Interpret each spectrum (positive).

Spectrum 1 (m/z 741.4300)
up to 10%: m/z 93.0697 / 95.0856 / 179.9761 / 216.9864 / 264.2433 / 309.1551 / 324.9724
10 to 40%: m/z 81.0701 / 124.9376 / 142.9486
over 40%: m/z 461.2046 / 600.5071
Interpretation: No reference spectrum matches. No confident formula. By mass alone: 95.0856 C7H11+, 93.0697 C7H9+, 81.0701 C6H9+. tR 6.6 min.

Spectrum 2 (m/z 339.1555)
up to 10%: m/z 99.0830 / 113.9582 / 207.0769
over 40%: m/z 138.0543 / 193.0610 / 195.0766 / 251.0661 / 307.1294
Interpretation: Tentative composition C16H23N2O6+. (p = 0.81). tR 3.8 min.
Possible structures for C16H22N2O6 [M+H]+ (probability): ethyl 2-[ethyl-(2-propoxyacetyl)amino]-4-nitrobenzoate, CCCOCC(=O)N(CC)c1cc([N+](=O)[O-])ccc1C(=O)OCC (0.20) | 2-(hexanoylamino)-3-(4-methoxy-3-nitrophenyl)propanoic acid, CCCCCC(=O)NC(Cc1ccc(OC)c([N+](=O)[O-])c1)C(=O)O (0.04) | other (0.76)
Peak formulas, by exact mass: 138.0543 = C7H8NO2+ | 193.0610 = C9H9N2O3+ loss of C7H14O3 | 195.0766 = C9H11N2O3+ loss of C7H12O3 | 207.0769 = C10H11N2O3+ loss of C6H12O3 | 251.0661 = C11H11N2O5+ loss of C5H12O | 307.1294 = C15H19N2O5+ loss of CH4O

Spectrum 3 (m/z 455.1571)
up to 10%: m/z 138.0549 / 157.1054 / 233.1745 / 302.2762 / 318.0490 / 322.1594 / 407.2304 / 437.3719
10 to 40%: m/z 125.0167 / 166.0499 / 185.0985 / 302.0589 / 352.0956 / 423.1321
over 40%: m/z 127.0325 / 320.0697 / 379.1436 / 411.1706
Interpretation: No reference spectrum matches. No confident formula. Neutral losses: CH4O to 423.1321. By mass alone: 138.0549 C7H8NO2+. tR 0.7 min.

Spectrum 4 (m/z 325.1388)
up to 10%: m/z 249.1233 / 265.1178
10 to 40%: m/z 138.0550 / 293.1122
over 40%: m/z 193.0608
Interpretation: Tentative composition C15H21N2O6+. (p = 0.51). tR 3.4 min.
Peak formulas, by exact mass: 138.0550 = C7H8NO2+ loss of C8H13NO4 | 193.0608 = C9H9N2O3+ loss of C6H12O3 | 293.1122 = C14H17N2O5+ loss of CH4O

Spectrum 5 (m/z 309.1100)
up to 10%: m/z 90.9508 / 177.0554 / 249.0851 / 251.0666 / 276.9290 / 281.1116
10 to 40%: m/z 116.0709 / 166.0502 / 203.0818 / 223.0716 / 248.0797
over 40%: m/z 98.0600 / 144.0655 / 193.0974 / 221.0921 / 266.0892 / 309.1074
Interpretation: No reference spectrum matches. No confident formula. By mass alone: 144.0655 C6H10NO3+, 116.0709 C5H10NO2+, 98.0600 C5H8NO+. tR 1.5 min.

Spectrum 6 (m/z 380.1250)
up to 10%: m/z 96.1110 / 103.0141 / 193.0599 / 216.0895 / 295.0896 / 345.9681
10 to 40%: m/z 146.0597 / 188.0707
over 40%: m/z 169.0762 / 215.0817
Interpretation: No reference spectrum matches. Ranked ion formulas (unconfirmed): C20H18N3O5+ (86% of fragment height). tR 2.7 min.

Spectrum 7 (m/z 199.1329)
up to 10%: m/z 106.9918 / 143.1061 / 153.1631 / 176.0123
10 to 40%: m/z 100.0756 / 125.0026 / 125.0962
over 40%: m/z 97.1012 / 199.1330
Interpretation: Ion C11H19O3+, likely [M+H]+ of C11H18O3; structure open. (p = 0.72). tR 2.9 min.
Peak formulas, by exact mass: 97.1012 = C7H13+ loss of C4H6O3 | 125.0962 = C8H13O+ loss of C3H6O2 | 143.1061 = C8H15O2+ loss of C3H4O | 199.1330 = C11H19O3+ precursor

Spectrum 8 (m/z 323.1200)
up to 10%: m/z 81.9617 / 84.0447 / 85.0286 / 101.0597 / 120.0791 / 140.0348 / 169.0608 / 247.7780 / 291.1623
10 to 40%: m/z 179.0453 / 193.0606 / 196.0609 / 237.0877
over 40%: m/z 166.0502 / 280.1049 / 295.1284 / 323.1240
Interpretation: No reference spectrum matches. No confident formula. By mass alone: 169.0608 C7H9N2O3+, 140.0348 C6H6NO3+, 85.0286 C4H5O2+, 84.0447 C4H6NO+. tR 2.6 min.

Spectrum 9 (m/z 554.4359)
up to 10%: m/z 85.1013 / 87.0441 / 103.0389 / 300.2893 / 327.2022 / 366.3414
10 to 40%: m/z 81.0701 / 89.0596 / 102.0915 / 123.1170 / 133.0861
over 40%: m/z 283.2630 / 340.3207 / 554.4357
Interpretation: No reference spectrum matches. No confident formula. By mass alone: 133.0861 C6H13O3+, 123.1170 C9H15+, 102.0915 C5H12NO+, 89.0596 C4H9O2+, 85.1013 C6H13+, 81.0701 C6H9+. tR 5.6 min.

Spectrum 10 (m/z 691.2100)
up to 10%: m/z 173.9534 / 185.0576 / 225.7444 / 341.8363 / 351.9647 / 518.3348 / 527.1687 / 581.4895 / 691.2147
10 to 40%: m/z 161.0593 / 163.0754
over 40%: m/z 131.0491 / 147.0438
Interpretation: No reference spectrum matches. Ranked ion formulas (unconfirmed): C30H35N4O15+ (73% of fragment height). tR 4.8 min.

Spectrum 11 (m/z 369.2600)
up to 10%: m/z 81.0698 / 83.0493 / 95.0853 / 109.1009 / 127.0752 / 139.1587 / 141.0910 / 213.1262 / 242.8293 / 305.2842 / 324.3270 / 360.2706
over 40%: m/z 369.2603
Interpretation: Tentatively 2-[2-(2-dodecoxyethoxy)ethoxy]ethyl formate, CCCCCCCCCCCCOCCOCCOCCOC=O or a related isomer (C19H38O5, [M+Na]+). Another ion of the same compound would help confirm this. (p = 0.52). tR 5.7 min.
Peak formulas, by exact mass: 81.0698 = C6H9+ | 83.0493 = C5H7O+ | 95.0853 = C7H11+ | 109.1009 = C8H13+ | 127.0752 = C7H11O2+ | 141.0910 = C8H13O2+ | 369.2603 = C19H38NaO5+ precursor

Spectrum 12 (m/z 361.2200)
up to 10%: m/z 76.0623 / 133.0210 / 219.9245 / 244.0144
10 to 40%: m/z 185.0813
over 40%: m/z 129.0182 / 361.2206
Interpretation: [M+H]+ of C18H32O7; best candidate, uncertain: Tributyl citrate, CCCCOC(=O)CC(O)(CC(=O)OCCCC)C(=O)OCCCC. A better scan would help confirm this. (p = 0.52). tR 2.8 min.
Possible structures for C18H32O7 [M+H]+ (probability): Tributyl citrate, CCCCOC(=O)CC(O)(CC(=O)OCCCC)C(=O)OCCCC (0.52) | tris(2-methylpropyl) 2-hydroxypropane-1,2,3-tricarboxylate, CC(C)COC(=O)CC(O)(CC(=O)OCC(C)C)C(=O)OCC(C)C (0.06) | CCCCOC(=O)CC(O)(CC(=O)OCC(C)C)C(=O)OCCCC (0.05) | other (0.37)
Peak formulas, by exact mass: 129.0182 = C5H5O4+ | 185.0813 = C9H13O4+ loss of C9H20O3 | 361.2206 = C18H33O7+ precursor

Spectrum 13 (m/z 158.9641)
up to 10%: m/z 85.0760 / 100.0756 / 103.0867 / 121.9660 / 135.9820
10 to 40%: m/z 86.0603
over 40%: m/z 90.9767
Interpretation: Reads as inorganic or metal-containing ion. (p = 0.80). tR 6.7 min.

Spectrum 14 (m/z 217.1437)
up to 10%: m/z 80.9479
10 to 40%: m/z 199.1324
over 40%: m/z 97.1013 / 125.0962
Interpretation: Ion C11H21O4+, likely [M+H]+ of C11H20O4; structure open. (p = 0.84). tR 2.9 min.
Peak formulas, by exact mass: 97.1013 = C7H13+ loss of C4H8O4 | 125.0962 = C8H13O+ loss of C3H8O3 | 199.1324 = C11H19O3+ loss of H2O

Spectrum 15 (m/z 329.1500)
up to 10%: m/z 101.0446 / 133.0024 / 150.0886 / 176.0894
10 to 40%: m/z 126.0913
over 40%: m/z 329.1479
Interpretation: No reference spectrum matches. Ranked ion formulas (unconfirmed): C18H21N2O4+ (54% of fragment height). By mass alone: 126.0913 C7H12NO+. tR 0.8 min.

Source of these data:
Organism or sample type: Zea mays, Bacillus subtilis
Instrument: Q-Exactive
Preparation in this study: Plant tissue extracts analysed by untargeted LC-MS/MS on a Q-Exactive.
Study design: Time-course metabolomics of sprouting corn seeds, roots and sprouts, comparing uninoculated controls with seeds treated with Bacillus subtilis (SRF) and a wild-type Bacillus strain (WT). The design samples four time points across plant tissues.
Material: root
Time: time point T1
Title: Corn Time Laps II
Accession: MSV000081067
